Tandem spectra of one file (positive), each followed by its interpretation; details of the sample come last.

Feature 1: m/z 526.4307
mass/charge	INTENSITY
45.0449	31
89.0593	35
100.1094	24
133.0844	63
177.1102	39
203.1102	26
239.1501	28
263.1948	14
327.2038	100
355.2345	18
Best ion formula, uncertain: C27H60NO8+. The call may need more than this one scan. Some main peaks are unassigned, so the spectrum may be mixed. Retention 7143 s.

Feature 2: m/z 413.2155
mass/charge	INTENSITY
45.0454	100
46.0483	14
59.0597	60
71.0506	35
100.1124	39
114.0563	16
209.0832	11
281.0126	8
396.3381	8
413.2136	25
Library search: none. Formula: undetermined. Small ions: 100.1124 C6H14N+, 59.0597 C2H7N2+. Retention 7175 s.

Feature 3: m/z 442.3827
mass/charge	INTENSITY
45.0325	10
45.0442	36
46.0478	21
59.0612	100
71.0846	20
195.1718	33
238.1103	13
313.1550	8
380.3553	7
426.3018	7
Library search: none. Ranked ion formulas (unconfirmed): C28H48N3O+, score 0.08. Small ions: 71.0846 C5H11+, 59.0612 C2H7N2+, 45.0325 C2H5O+. Retention 7188 s.

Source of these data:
Sample origin: Homo sapiens
Acquired on: 6545 Q-TOF LC/MS
Dose: 10 uL injection
Dataset: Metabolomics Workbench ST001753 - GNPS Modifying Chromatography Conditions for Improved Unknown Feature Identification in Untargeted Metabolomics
